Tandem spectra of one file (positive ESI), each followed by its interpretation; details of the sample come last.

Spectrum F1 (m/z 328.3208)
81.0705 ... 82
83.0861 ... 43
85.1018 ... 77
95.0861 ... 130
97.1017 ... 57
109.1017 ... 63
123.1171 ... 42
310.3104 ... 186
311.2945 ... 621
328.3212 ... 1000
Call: Likely NAE 18:0, CCCCCCCCCCCCCCCCCC(=O)NCCO or a close isomer (C20H41NO2, [M+H]+). Likely class: Organonitrogen compounds. Elutes at 446 s.
Chance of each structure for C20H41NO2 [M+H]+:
- NAE 18:0, CCCCCCCCCCCCCCCCCC(=O)NCCO (82%)
- other (18%)
Annotated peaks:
- 328.3212 C20H42NO2+ precursor
- 311.2945 C20H39O2+ loss of NH3
- 310.3104 C20H40NO+ loss of H2O
- 123.1171 C9H15+
- 109.1017 C8H13+
- 97.1017 C7H13+
- 95.0861 C7H11+
- 85.1018 C6H13+
- 83.0861 C6H11+
- 81.0705 C6H9+

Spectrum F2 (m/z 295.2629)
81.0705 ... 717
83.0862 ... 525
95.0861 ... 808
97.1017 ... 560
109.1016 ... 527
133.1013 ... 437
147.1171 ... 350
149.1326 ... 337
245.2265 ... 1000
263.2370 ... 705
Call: Tentatively the lipid FA 18:1;O methyl ester (C19H36O3, [M+H-H2O]+). Elutes at 495 s.
Annotated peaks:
- 263.2370 C18H31O+ loss of CH4O
- 245.2265 C18H29+ loss of CH6O2
- 149.1326 C11H17+
- 147.1171 C11H15+
- 133.1013 C10H13+
- 109.1016 C8H13+
- 97.1017 C7H13+
- 95.0861 C7H11+
- 83.0862 C6H11+
- 81.0705 C6H9+

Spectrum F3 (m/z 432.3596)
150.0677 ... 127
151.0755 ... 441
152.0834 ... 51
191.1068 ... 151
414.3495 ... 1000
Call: Candidate ion formulas, none certain: C26H46N3O2+ (score 0.57, explains 100%). If right, neutral C26H45N3O2, [M+H]+. Under C26H46N3O2+: fragments: 414.3495 C26H44N3O+, 191.1068 C12H15O2+, 151.0755 C9H11O2+. Precursor loses H2O to 414.3495. Elutes at 474 s.

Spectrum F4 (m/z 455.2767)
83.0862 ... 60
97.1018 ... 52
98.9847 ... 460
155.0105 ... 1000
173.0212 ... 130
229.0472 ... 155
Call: Tentatively the lipid LPG O-15:1 (C21H43O8P, [M+H]+). Elutes at 464 s.
Annotated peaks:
- 229.0472 C6H14O7P+
- 173.0212 C3H10O6P+
- 155.0105 C3H8O5P+
- 98.9847 H4O4P+
- 97.1018 C7H13+
- 83.0862 C6H11+

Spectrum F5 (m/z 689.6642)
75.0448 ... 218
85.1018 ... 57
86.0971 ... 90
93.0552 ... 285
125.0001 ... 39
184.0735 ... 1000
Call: Small ions: 93.0552 C3H9O3+, 86.0971 C5H12N+, 85.1018 C6H13+. Elutes at 488 s.

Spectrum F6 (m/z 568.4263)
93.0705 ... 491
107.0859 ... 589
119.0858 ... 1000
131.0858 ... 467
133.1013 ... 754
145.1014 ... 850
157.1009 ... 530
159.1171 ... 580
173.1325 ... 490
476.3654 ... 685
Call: Candidate ion formulas, none certain: C38H54N3O+ (score 0.15, explains 90%). Small ions: 173.1325 C13H17+, 159.1171 C12H15+, 145.1014 C11H13+, 133.1013 C10H13+, 131.0858 C10H11+, 119.0858 C9H11+, 107.0859 C8H11+, 93.0705 C7H9+. Elutes at 498 s.

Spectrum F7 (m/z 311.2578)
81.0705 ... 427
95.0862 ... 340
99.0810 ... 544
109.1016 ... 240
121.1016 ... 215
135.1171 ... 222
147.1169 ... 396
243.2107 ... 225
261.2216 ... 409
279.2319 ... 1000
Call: Tentatively the lipid FA 18:2;O methyl ester (C19H34O3, [M+H]+). Elutes at 448 s.
Annotated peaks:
- 279.2319 C18H31O2+ loss of CH4O
- 261.2216 C18H29O+ loss of CH6O2
- 243.2107 C18H27+ loss of CH8O3
- 147.1169 C11H15+
- 135.1171 C10H15+
- 109.1016 C8H13+
- 99.0810 C6H11O+
- 95.0862 C7H11+
- 81.0705 C6H9+

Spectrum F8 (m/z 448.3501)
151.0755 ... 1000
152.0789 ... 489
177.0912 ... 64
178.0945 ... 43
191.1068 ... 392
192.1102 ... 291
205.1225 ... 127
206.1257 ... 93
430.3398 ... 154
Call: C28H47O4+; most likely C28H46O4 as [M+H]+. No structure assigned. What was isolated is the M+1 isotope of that ion. Elutes at 464 s.

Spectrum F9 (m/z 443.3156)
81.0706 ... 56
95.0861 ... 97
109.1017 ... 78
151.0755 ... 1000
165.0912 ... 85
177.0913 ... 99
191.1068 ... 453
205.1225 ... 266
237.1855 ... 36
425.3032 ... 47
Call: [M+H]+ of C28H42O4; a weak lead is CC(=CCCC1(C)CCc2c(C)c(O)cc(C)c2O1)CCC=C(C)CCCC(C)C(=O)O or something close to it. Elutes at 435 s.
Chance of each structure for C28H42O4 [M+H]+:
- CC(=CCCC1(C)CCc2c(C)c(O)cc(C)c2O1)CCC=C(C)CCCC(C)C(=O)O (8%)
- COc1cc(C)c2c(c1)CCC(C)(CCC=C(C)CCC=C(C)CCCC(C)C(=O)O)O2 (8%)
- CC(=CCCC1(C)CCc2cc(O)c(C)c(C)c2O1)CCC=C(C)CCCC(C)C(=O)O (in silico) (7%)
- COC(=O)C(C)CCCC(C)=CCCC(C)=CCCC1(C)CCc2cc(O)cc(C)c2O1 (4%)
- other (73%)
Annotated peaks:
- 205.1225 C13H17O2+
- 191.1068 C12H15O2+
- 177.0913 C11H13O2+
- 165.0912 C10H13O2+
- 151.0755 C9H11O2+
- 109.1017 C8H13+
- 95.0861 C7H11+
- 81.0706 C6H9+

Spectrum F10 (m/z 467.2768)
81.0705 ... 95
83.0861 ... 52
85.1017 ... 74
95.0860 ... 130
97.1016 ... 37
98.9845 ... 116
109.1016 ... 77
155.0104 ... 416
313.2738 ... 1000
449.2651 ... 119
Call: Ion formula probably C22H44O8P+. Elutes at 485 s.
Annotated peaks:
- 313.2738 C19H37O3+
- 155.0104 C3H8O5P+
- 109.1016 C8H13+
- 98.9845 H4O4P+
- 95.0860 C7H11+
- 85.1017 C6H13+
- 83.0861 C6H11+
- 81.0705 C6H9+

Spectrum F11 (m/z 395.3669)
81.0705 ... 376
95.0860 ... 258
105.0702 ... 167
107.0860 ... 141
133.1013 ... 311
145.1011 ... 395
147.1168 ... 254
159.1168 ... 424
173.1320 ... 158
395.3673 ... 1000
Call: Ion formula probably C29H47+. Elutes at 500 s.
Chance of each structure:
- Ikshusterol, CCC(CCC(C)C1CCC2C3C(O)C=C4CC(O)CCC4(C)C3CCC12C)C(C)C as [M+H-2H2O]+ (19%)
- Stigmast-4-ene-3,6-diol, CCC(CCC(C)C1CCC2C3CC(O)C4=CC(O)CCC4(C)C3CCC12C)C(C)C as [M+H-2H2O]+ (4%)
- CCC(CCC(C)C1CCC2C3C=CC4=CC=CCC4(C)C3CCC12C)C(C)C as [M+H]+ (4%)
- other (73%)
Annotated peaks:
- 395.3673 C29H47+ precursor
- 173.1320 C13H17+
- 159.1168 C12H15+
- 147.1168 C11H15+
- 145.1011 C11H13+
- 133.1013 C10H13+
- 107.0860 C8H11+
- 105.0702 C8H9+
- 95.0860 C7H11+
- 81.0705 C6H9+

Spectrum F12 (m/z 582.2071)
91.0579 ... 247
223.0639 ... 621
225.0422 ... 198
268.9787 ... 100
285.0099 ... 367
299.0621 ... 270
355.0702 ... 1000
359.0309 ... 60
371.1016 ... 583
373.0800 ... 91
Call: Reads as siloxane background ion. Elutes at 468 s.

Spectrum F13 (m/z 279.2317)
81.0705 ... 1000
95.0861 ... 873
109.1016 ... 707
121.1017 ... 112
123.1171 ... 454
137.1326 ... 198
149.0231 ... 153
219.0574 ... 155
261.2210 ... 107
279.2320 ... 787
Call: Likely the lipid FA 18:3 (C18H30O2, [M+H]+). Elutes at 427 s.
Annotated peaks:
- 279.2320 C18H31O2+ precursor
- 261.2210 C18H29O+ loss of H2O
- 137.1326 C10H17+
- 123.1171 C9H15+
- 109.1016 C8H13+
- 95.0861 C7H11+
- 81.0705 C6H9+

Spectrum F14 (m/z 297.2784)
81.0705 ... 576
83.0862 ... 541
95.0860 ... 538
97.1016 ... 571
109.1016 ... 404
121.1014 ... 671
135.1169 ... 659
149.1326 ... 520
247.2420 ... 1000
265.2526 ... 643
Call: C19H37O2+; most likely C19H36O2 as [M+H]+. No structure assigned. Elutes at 455 s.
Annotated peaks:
- 265.2526 C18H33O+ loss of CH4O
- 247.2420 C18H31+ loss of CH6O2
- 149.1326 C11H17+
- 135.1169 C10H15+
- 109.1016 C8H13+
- 97.1016 C7H13+
- 95.0860 C7H11+
- 83.0862 C6H11+
- 81.0705 C6H9+

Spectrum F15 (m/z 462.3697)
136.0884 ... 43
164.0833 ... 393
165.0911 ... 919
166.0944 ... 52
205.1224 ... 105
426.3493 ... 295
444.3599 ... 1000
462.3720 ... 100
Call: Candidate ion formulas, none certain: C25H53NO4P+ (score 0.53, explains 87%); C27H48N3O3+ (score 0.44, explains 90%). If right, neutral C25H52NO4P, [M+H]+. Precursor loses H2O to 444.3599, 2 H2O to 426.3493. Elutes at 441 s.

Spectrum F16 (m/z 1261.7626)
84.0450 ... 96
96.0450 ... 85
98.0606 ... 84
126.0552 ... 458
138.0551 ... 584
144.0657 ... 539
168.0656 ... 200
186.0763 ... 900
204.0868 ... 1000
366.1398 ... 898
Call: Small ions: 168.0656 C8H10NO3+, 144.0657 C6H10NO3+, 138.0551 C7H8NO2+, 126.0552 C6H8NO2+, 98.0606 C5H8NO+, 96.0450 C5H6NO+, 84.0450 C4H6NO+. Elutes at 448 s.

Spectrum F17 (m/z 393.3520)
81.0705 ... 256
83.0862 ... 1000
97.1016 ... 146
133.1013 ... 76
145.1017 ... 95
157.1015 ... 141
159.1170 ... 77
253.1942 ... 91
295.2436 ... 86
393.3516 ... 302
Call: Ion formula probably C29H45+. Elutes at 494 s.
Chance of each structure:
- 7alpha-Hydroxystigmasterol, CCC(C=CC(C)C1CCC2C3C(O)C=C4CC(O)CCC4(C)C3CCC12C)C(C)C as [M+H-2H2O]+ (8%)
- CCC(C=CC(C)C1CCC2C3C=CC4=CC=CCC4(C)C3CCC12C)C(C)C as [M+H]+ (5%)
- CCC(C=CC(C)C1CCC2C3CC=C4CC(O)CC(O)C4(C)C3CCC12C)C(C)C as [M+H-2H2O]+ (5%)
- other (82%)
Annotated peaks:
- 393.3516 C29H45+ precursor
- 295.2436 C22H31+ loss of C7H14
- 159.1170 C12H15+
- 157.1015 C12H13+
- 145.1017 C11H13+
- 133.1013 C10H13+
- 97.1016 C7H13+
- 83.0862 C6H11+
- 81.0705 C6H9+

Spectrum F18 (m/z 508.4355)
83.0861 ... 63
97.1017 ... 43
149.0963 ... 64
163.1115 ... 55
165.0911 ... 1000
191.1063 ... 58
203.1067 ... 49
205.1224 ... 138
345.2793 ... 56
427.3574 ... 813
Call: C31H58NO4+; most likely C31H54O4 as [M+NH4]+. No structure assigned. Elutes at 455 s.
Annotated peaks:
- 427.3574 C29H47O2+ loss of C2H11NO2
- 205.1224 C13H17O2+
- 203.1067 C13H15O2+
- 191.1063 C12H15O2+
- 165.0911 C10H13O2+
- 163.1115 C11H15O+
- 149.0963 C10H13O+
- 97.1017 C7H13+
- 83.0861 C6H11+

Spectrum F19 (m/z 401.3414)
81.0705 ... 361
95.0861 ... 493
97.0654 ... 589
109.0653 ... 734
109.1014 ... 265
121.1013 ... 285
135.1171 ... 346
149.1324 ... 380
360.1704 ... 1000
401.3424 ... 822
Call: C27H45O2+; most likely C27H44O2 as [M+H]+. No structure assigned. Likely class: Steroids and steroid derivatives. Elutes at 444 s.
Chance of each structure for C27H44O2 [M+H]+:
- CC(C)CC(O)CC(C)C1CCC2C3CCC4=CC(=O)CCC4(C)C3CCC12C (7%)
- 3-oxocholest-4-en-26-ol, CC(CO)CCCC(C)C1CCC2C3CCC4=CC(=O)CCC4(C)C3CCC12C (6%)
- CC(C)C(=O)CCC(C)C1CCC2C3CCC4=C(O)CCCC4(C)C3CCC12C (5%)
- other (82%)
Annotated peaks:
- 401.3424 C27H45O2+ precursor
- 149.1324 C11H17+
- 135.1171 C10H15+
- 109.1014 C8H13+
- 109.0653 C7H9O+
- 97.0654 C6H9O+
- 95.0861 C7H11+
- 81.0705 C6H9+

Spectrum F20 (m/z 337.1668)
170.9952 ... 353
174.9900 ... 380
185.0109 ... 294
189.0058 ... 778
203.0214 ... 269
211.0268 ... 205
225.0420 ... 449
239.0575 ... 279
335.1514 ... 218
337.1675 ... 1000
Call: Reads as metal adduct ion. Elutes at 448 s.

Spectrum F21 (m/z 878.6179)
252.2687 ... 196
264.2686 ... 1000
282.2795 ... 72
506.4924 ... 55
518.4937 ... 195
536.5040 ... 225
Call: Tentatively the lipid Hex2Cer 34:1;O3 (C46H87NO14, [M+H]+). Elutes at 496 s.
Annotated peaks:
- 536.5040 C34H66NO3+
- 518.4937 C34H64NO2+
- 282.2795 C18H36NO+
- 264.2686 C18H34N+
- 252.2687 C17H34N+

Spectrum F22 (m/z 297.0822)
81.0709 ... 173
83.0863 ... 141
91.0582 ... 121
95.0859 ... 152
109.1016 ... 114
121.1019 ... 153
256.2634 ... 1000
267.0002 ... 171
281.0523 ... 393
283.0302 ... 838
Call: Reads as metal adduct ion. Elutes at 435 s.

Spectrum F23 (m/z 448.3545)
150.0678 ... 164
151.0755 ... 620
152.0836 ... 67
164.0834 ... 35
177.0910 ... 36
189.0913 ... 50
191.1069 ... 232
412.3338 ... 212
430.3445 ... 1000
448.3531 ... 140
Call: Candidate ion formulas, none certain: C26H46N3O3+ (score 0.55, explains 100%). If right, neutral C26H45N3O3, [M+H]+. Under C26H46N3O3+: fragment formulas: 430.3445 C26H44N3O2+, 412.3338 C26H42N3O+, 191.1069 C12H15O2+, 189.0913 C12H13O2+, 151.0755 C9H11O2+. Precursor loses H2O to 430.3445, 2 H2O to 412.3338. Elutes at 429 s.

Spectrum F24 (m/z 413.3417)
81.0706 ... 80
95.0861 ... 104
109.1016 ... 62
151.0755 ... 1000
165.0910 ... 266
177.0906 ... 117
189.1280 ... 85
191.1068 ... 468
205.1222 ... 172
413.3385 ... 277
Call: [M+H]+ of C28H44O2; a weak lead is CC(C)=CCCC(C)CCCC(C)=CCCC1(C)CCc2cc(O)c(C)c(C)c2O1 or something close to it. Likely class: Prenol lipids. Elutes at 429 s.
Chance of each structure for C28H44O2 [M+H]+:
- CC(C)=CCCC(C)CCCC(C)=CCCC1(C)CCc2cc(O)c(C)c(C)c2O1 (37%)
- CC(=CCCC1(C)CCc2c(C)c(O)cc(C)c2O1)CCC=C(C)CCCC(C)C (20%)
- C=CC(C(C)CCC=C(C)CCCC(C)C)C1(C)CCc2c(C)c(O)cc(C)c2O1 (3%)
- other (40%)
Annotated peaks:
- 413.3385 C28H45O2+ precursor
- 205.1222 C13H17O2+
- 191.1068 C12H15O2+
- 189.1280 C13H17O+
- 177.0906 C11H13O2+
- 165.0910 C10H13O2+
- 151.0755 C9H11O2+
- 109.1016 C8H13+
- 95.0861 C7H11+
- 81.0706 C6H9+

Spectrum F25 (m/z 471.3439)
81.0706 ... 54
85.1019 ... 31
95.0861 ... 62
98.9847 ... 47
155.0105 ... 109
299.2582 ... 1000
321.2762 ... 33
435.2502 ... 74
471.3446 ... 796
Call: Candidate ion formulas, none certain: C28H48NaO4+ (score 0.12, explains 68%). Small ions: 95.0861 C7H11+. Elutes at 431 s.

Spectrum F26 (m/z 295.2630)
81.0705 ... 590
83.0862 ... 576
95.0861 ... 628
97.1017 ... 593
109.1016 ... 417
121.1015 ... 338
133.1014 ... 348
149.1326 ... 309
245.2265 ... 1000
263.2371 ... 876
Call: C19H35O2+; most likely C19H34O2 as [M+H]+. No structure assigned. Likely class: Fatty Acyls. Elutes at 430 s.
Annotated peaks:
- 263.2371 C18H31O+ loss of CH4O
- 245.2265 C18H29+ loss of CH6O2
- 149.1326 C11H17+
- 133.1014 C10H13+
- 109.1016 C8H13+
- 97.1017 C7H13+
- 95.0861 C7H11+
- 83.0862 C6H11+
- 81.0705 C6H9+

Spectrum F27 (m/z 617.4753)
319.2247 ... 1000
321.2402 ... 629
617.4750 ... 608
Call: Ion formula probably C36H66NaO6+. Elutes at 472 s.
Annotated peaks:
- 617.4750 C36H66NaO6+ precursor
- 321.2402 C18H34NaO3+
- 319.2247 C18H32NaO3+

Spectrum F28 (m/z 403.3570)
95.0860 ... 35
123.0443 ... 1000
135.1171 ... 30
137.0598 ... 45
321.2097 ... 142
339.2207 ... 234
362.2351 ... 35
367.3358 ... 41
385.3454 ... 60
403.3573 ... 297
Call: Ion formula probably C27H47O2+. Another ion of the same compound would help confirm this. Elutes at 469 s.
Annotated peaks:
- 403.3573 C27H47O2+ precursor
- 367.3358 C27H43+ loss of 2 H2O
- 137.0598 C8H9O2+
- 123.0443 C7H7O2+

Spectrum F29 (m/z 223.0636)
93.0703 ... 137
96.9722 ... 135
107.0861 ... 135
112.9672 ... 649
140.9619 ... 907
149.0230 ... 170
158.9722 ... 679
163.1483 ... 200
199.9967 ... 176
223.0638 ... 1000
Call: Small ions: 107.0861 C8H11+, 93.0703 C7H9+. Elutes at 434 s.

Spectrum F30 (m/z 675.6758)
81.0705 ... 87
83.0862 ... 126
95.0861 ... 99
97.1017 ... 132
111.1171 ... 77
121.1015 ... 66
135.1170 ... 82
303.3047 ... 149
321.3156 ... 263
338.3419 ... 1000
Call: Ion formula probably C44H87N2O2+. Elutes at 498 s.
Annotated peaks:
- 338.3419 C22H44NO+
- 321.3156 C22H41O+
- 303.3047 C22H39+
- 135.1170 C10H15+
- 111.1171 C8H15+
- 97.1017 C7H13+
- 95.0861 C7H11+
- 83.0862 C6H11+
- 81.0705 C6H9+

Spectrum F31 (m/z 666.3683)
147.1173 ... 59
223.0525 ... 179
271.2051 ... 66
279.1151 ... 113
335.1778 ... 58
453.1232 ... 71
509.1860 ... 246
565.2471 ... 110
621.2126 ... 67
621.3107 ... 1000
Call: Precursor loses C2H7N to 621.3107. Small ions: 147.1173 C11H15+. Elutes at 507 s.

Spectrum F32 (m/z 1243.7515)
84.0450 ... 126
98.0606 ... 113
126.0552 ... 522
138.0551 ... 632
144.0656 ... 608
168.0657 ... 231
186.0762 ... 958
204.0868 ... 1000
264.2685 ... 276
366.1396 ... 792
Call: [M+H]+ of C60H110N2O24; a weak lead is iGb4Cer t18:0/16:1, CCCCCCC=CCCCCCCCC(=O)NC(COC1OC(CO)C(OC2OC(CO)C(O)C(OC3OC(CO)C(O)C(OC4OC(CO)C(O)C(O)C4NC(C)=O)C3O)C2O)C(O)C1O)C(O)C(O)CCCCCCCCCCCCCC or something close to it. Likely class: Sphingolipids. Elutes at 464 s.
Annotated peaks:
- 366.1396 C14H24NO10+
- 264.2685 C18H34N+
- 204.0868 C8H14NO5+
- 186.0762 C8H12NO4+
- 168.0657 C8H10NO3+
- 144.0656 C6H10NO3+
- 138.0551 C7H8NO2+
- 126.0552 C6H8NO2+
- 98.0606 C5H8NO+
- 84.0450 C4H6NO+

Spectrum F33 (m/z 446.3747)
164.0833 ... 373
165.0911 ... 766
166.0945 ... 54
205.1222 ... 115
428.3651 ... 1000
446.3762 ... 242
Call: Candidate ion formulas, none certain: C27H48N3O2+ (score 0.76, explains 91%). If right, neutral C27H47N3O2, [M+H]+. Under C27H48N3O2+: fragment formulas: 428.3651 C27H46N3O+, 205.1222 C13H17O2+, 165.0911 C10H13O2+. Precursor loses H2O to 428.3651. Elutes at 492 s.

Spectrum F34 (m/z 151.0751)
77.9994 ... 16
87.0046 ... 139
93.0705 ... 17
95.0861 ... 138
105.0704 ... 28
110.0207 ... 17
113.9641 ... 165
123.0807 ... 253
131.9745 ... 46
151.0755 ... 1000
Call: Ion formula C9H11O2+; adduct and structure open. A better scan would help confirm this. Elutes at 474 s.
Annotated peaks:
- 151.0755 C9H11O2+ precursor
- 123.0807 C8H11O+ loss of CO
- 105.0704 C8H9+ loss of CH2O2
- 95.0861 C7H11+ loss of C2O2
- 93.0705 C7H9+ loss of C2H2O2

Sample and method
Organism or sample type: Mus musculus
Mass spectrometer: Q Exactive
Diet phase: returned to normal diet
Method: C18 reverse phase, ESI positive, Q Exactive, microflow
Time: day 12
Treatment: iron-deficient diet
Material: feces
Extract: methanol-water (4:1)
Health: healthy
Dataset: 09182020 Mouse diet study microflow
Repository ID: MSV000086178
